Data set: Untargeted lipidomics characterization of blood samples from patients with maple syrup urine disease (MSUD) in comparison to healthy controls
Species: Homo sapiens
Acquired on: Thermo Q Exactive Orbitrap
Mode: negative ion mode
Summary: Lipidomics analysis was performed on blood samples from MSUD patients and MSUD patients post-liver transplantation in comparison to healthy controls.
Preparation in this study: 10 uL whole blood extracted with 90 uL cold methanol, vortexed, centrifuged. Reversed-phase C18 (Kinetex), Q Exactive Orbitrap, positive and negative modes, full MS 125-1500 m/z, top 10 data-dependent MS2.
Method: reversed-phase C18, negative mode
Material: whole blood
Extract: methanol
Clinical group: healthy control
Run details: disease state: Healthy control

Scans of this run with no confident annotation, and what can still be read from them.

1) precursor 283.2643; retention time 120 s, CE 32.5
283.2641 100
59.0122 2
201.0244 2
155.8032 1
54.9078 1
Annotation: Likely formula C18H36O2 ([M-H]-, ion C18H35O2-).

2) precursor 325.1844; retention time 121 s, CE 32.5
325.1844 100 precursor
183.0114 13 C8H7O3S-
184.0196 1 C8H8O3S-•
307.2643 1
183.1379 1 C11H19O2-
189.8004 1
173.1774 1
Annotation: [M-H]- of C18H30O3S; a weak lead is Dodecylbenzenesulfonic acid, CCCCCCCCCCCCc1ccc(S(=O)(=O)O)cc1 or something close to it. Likely class: Benzene and substituted derivatives.
Candidates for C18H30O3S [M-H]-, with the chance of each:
- Dodecylbenzenesulfonic acid, CCCCCCCCCCCCc1ccc(S(=O)(=O)O)cc1 0.48
- 4-dodecan-3-ylbenzenesulfonic acid, CCCCCCCCCC(CC)c1ccc(S(=O)(=O)O)cc1 0.09
- 2-dodecylbenzenesulfonic acid, CCCCCCCCCCCCc1ccccc1S(=O)(=O)O 0.04
- none of these 0.39

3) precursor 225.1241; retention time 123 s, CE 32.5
225.1242 100 precursor
182.1177 39 C10H16NO2-
111.8648 4
67.8913 4
191.9739 4
Annotation: Likely formula C11H18N2O3 ([M-H]-, ion C11H17N2O3-). Likely class: Diazines. This scan alone may not settle the call.
Candidates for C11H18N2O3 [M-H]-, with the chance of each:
- pentobarbital, CCCC(C)C1(CC)C(=O)NC(=O)NC1=O 0.24
- Amobarbital, CCC1(CCC(C)C)C(=O)N=C(O)NC1=O 0.20
- 5-ethyl-5-pentan-3-yl-1,3-diazinane-2,4,6-trione, CCC(CC)C1(CC)C(=O)NC(=O)NC1=O 0.04
- 5-ethyl-5-(2-methylbutyl)-1,3-diazinane-2,4,6-trione, CCC(C)CC1(CC)C(=O)NC(=O)NC1=O 0.03
- none of these 0.49

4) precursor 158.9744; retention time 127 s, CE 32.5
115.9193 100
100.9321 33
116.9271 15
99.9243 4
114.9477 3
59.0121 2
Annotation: Reads as inorganic or metal-containing ion.

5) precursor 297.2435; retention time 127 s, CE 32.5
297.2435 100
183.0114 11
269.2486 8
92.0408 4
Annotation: Composition C18H33O3-; not identified further.

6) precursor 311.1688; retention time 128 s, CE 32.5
311.1689 100 precursor
183.0110 13 C8H7O3S-
271.3207 1
105.0697 1
147.0918 1
67.0124 1
60.0215 1
Annotation: Ion formula probably C17H27O3S-.
Candidates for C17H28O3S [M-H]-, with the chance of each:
- C11-LAS, CCCCCCC(CCCC)c1ccc(S(=O)(=O)O)cc1 0.11
- 4-undecan-3-ylbenzenesulfonic acid, CCCCCCCCC(CC)c1ccc(S(=O)(=O)O)cc1 0.04
- 4-undecylbenzenesulfonic acid, CCCCCCCCCCCc1ccc(S(=O)(=O)O)cc1 0.03
- none of these 0.82

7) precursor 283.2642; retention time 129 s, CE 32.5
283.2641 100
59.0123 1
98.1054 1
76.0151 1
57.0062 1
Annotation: Ion formula probably C18H35O2-.

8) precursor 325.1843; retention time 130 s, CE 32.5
325.1843 100 precursor
183.0113 10 C8H7O3S-
197.0282 2 C9H9O3S-
202.9592 1
Annotation: Likely formula C18H30O3S ([M-H]-, ion C18H29O3S-). Likely class: Benzene and substituted derivatives.
Candidates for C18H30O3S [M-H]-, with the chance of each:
- Dodecylbenzenesulfonic acid, CCCCCCCCCCCCc1ccc(S(=O)(=O)O)cc1 0.30
- 4-dodecan-3-ylbenzenesulfonic acid, CCCCCCCCCC(CC)c1ccc(S(=O)(=O)O)cc1 0.15
- 2-dodecylbenzenesulfonic acid, CCCCCCCCCCCCc1ccccc1S(=O)(=O)O 0.07
- none of these 0.48

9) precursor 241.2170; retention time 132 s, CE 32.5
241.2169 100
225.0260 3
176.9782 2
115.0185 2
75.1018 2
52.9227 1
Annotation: Composition C15H29O2-; not identified further. May be an in-source fragment.

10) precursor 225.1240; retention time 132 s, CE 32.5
225.1244 100 precursor
182.1179 38 C10H16NO2-
188.1493 4
213.0944 4
66.0840 4
Annotation: Likely formula C11H18N2O3 ([M-H]-, ion C11H17N2O3-). Likely class: Diazines. This scan alone may not settle the call.
Candidates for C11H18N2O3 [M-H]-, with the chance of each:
- pentobarbital, CCCC(C)C1(CC)C(=O)NC(=O)NC1=O 0.24
- Amobarbital, CCC1(CCC(C)C)C(=O)N=C(O)NC1=O 0.18
- 5-ethyl-5-pentan-3-yl-1,3-diazinane-2,4,6-trione, CCC(CC)C1(CC)C(=O)NC(=O)NC1=O 0.05
- 5-ethyl-5-pentyl-1,3-diazinane-2,4,6-trione, CCCCCC1(CC)C(=O)NC(=O)NC1=O 0.05
- 5-butyl-5-propyl-1,3-diazinane-2,4,6-trione, CCCCC1(CCC)C(=O)NC(=O)NC1=O 0.03
- none of these 0.45

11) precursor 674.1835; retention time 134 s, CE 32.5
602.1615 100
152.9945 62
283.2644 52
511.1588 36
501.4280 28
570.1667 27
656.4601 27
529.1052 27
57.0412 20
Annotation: Unknown.

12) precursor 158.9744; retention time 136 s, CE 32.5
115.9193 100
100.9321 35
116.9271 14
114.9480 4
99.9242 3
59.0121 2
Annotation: Reads as inorganic or metal-containing ion.

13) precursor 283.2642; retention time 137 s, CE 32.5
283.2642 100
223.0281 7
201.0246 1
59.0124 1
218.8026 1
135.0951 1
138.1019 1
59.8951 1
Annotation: Ion formula probably C18H35O2-. May be an in-source fragment.

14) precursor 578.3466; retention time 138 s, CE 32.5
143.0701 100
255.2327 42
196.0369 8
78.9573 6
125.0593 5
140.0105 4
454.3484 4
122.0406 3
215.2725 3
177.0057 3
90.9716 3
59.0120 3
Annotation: Composition C28H53NO9P-; not identified further. This scan alone may not settle the call.

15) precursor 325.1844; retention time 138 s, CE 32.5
325.1844 100 precursor
183.0113 11 C8H7O3S-
259.7647 1
174.8671 1
170.0015 1
306.2263 1
54.9475 1
Annotation: [M-H]- of C18H30O3S; a weak lead is Dodecylbenzenesulfonic acid, CCCCCCCCCCCCc1ccc(S(=O)(=O)O)cc1 or something close to it. Likely class: Benzene and substituted derivatives.
Candidates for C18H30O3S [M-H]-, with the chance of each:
- Dodecylbenzenesulfonic acid, CCCCCCCCCCCCc1ccc(S(=O)(=O)O)cc1 0.55
- 4-dodecan-3-ylbenzenesulfonic acid, CCCCCCCCCC(CC)c1ccc(S(=O)(=O)O)cc1 0.08
- none of these 0.37

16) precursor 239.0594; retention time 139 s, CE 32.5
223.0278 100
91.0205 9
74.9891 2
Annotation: Candidate ion formulas, none certain: C8H15O6S- (59% of fragment height); C11H12ClN2O2- (59% of fragment height).

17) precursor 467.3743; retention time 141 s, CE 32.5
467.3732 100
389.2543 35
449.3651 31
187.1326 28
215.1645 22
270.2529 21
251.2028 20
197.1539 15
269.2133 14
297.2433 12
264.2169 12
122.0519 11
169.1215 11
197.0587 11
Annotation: Composition C28H51O5-; not identified further. This scan alone may not settle the call.

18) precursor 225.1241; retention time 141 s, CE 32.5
225.1242 100 precursor
182.1178 35 C10H16NO2-
90.0564 4 C3H8NO2-
152.1149 4
Annotation: Likely formula C11H18N2O3 ([M-H]-, ion C11H17N2O3-). Likely class: Diazines. This scan alone may not settle the call.
Candidates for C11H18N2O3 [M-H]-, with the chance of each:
- pentobarbital, CCCC(C)C1(CC)C(=O)NC(=O)NC1=O 0.24
- Amobarbital, CCC1(CCC(C)C)C(=O)N=C(O)NC1=O 0.18
- 5-ethyl-5-pentan-3-yl-1,3-diazinane-2,4,6-trione, CCC(CC)C1(CC)C(=O)NC(=O)NC1=O 0.05
- 5-ethyl-5-pentyl-1,3-diazinane-2,4,6-trione, CCCCCC1(CC)C(=O)NC(=O)NC1=O 0.05
- 5-butyl-5-propyl-1,3-diazinane-2,4,6-trione, CCCCC1(CCC)C(=O)NC(=O)NC1=O 0.03
- none of these 0.45

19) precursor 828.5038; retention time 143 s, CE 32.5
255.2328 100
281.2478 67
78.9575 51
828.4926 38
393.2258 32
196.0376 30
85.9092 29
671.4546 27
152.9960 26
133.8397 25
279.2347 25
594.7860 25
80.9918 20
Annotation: Ion formula probably C43H75NO12P-.

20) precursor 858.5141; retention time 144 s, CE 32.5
283.2646 100 C18H35O2-
152.9947 74 C3H6O5P-
78.9575 64
771.4797 24 C41H72O11P-
419.2576 17 C28H35O3-
281.2482 13 C18H33O2-
437.2674 13 C21H42O7P-
255.2326 9 C16H31O2-
96.9682 9
651.1940 6
337.3797 6
187.9183 6
753.4688 6 C41H70O10P-
652.4747 5
Annotation: Ion formula probably C44H77NO13P-.

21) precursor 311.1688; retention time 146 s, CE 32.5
311.1687 100 precursor
183.0113 13 C8H7O3S-
57.0331 1
73.8770 1
Annotation: [M-H]- of C17H28O3S; a weak lead is C11-LAS, CCCCCCC(CCCC)c1ccc(S(=O)(=O)O)cc1 or something close to it.
Candidates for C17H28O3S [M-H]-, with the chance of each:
- 4-undecan-3-ylbenzenesulfonic acid, CCCCCCCCC(CC)c1ccc(S(=O)(=O)O)cc1 0.23
- C11-LAS, CCCCCCC(CCCC)c1ccc(S(=O)(=O)O)cc1 0.08
- none of these 0.69

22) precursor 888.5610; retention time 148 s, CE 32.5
255.2327 100 C16H31O2-
283.2640 65 C18H35O2-
78.9575 57
152.9949 42 C3H6O5P-
419.2574 24 C28H35O3-
814.5215 18 C43H77NO11P-
351.2177 14 C20H31O5-
333.2073 11 C20H29O4-
271.2083 8
801.5139 8
762.6569 8
234.1510 8
499.9127 7
244.9178 7
Annotation: Likely formula C44H80NO11P ([M+CH3COO]-, ion C46H83NO13P-).
Candidates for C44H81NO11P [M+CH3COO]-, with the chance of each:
- CCCCCCCCCCCCCCCC(=O)OCC(COP(=O)(O)OCC[N+](C)(C)C)OC(=O)CCCC=CCC(C=O)C(C=CC(O)CCCCC)C(C)=O 0.10
- p-isopge2-pc, CCCCCCCCCCCCCCCC(=O)OCC(COP(=O)(O)OCC[N+](C)(C)C)OC(=O)CCCC=CCC1C(=O)CC(O)C1C=CC(O)CCCCC 0.06
- none of these 0.84

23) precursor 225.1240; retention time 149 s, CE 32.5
225.1243 100 precursor
182.1175 39 C10H16NO2-
215.1899 4
60.0718 3
Annotation: Likely formula C11H18N2O3 ([M-H]-, ion C11H17N2O3-). Likely class: Diazines. This scan alone may not settle the call.
Candidates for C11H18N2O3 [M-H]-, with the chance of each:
- pentobarbital, CCCC(C)C1(CC)C(=O)NC(=O)NC1=O 0.24
- Amobarbital, CCC1(CCC(C)C)C(=O)N=C(O)NC1=O 0.18
- 5-ethyl-5-pentan-3-yl-1,3-diazinane-2,4,6-trione, CCC(CC)C1(CC)C(=O)NC(=O)NC1=O 0.05
- 5-ethyl-5-pentyl-1,3-diazinane-2,4,6-trione, CCCCCC1(CC)C(=O)NC(=O)NC1=O 0.05
- 5-butyl-5-propyl-1,3-diazinane-2,4,6-trione, CCCCC1(CCC)C(=O)NC(=O)NC1=O 0.03
- none of these 0.45

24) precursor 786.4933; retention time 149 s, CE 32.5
255.2323 100 C16H31O2-
78.9575 42
786.4947 25 precursor
303.8601 16
83.0487 13
74.8741 13
Annotation: Ion formula probably C41H73NO11P-. This scan alone may not settle the call.

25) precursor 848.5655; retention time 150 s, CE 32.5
311.2232 100 C18H31O4-
255.2329 100 C16H31O2-
774.5166 32
293.2134 22 C21H27N-•
59.0122 19
78.9574 15
171.1015 12 C9H15O3-
283.2651 11
168.0428 10 C4H11NO4P-
480.3079 10 C23H47NO7P-
354.7108 8
274.1729 8
224.0675 8
405.8288 7
Annotation: Composition C44H83NO12P-; not identified further. Likely class: Glycerophospholipids.

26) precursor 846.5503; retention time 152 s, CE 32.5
255.2326 100 C16H31O2-
311.2224 46 C18H31O4-
253.2175 41 C16H29O2-
309.2073 38 C18H29O4-
291.1971 38 C18H27O3-
185.1174 34 C10H17O3-
209.1174 32 C12H17O3-
772.5157 25
78.9574 21
59.0122 19
283.2636 18 C18H35O2-
152.9948 13 C3H6O5P-
293.2121 13 C18H29O3-
168.0425 11 C4H11NO4P-
Annotation: Ion formula probably C44H81NO12P-.

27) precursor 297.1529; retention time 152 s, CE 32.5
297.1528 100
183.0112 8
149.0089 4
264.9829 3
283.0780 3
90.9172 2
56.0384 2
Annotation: Ion formula probably C16H25O3S-. This spectrum alone may not be enough to confirm it.

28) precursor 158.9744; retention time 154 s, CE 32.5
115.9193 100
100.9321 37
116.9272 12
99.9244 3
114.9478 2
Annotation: Reads as inorganic or metal-containing ion.

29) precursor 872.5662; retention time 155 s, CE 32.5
279.2331 100 C18H31O2-
283.2647 67 C18H35O2-
311.2218 51 C18H31O4-
78.9574 48
152.9948 37 C3H6O5P-
295.2284 27 C18H31O3-
255.2332 26 C16H31O2-
798.5289 25 C43H77NO10P-
281.2477 21 C18H33O2-
317.2088 11
867.9575 11
568.8827 11
198.0287 10
73.0084 8
Annotation: Likely the lipid PC 36:4;O2 (C44H80NO10P, [M+CH3COO]-). This scan alone may not settle the call.
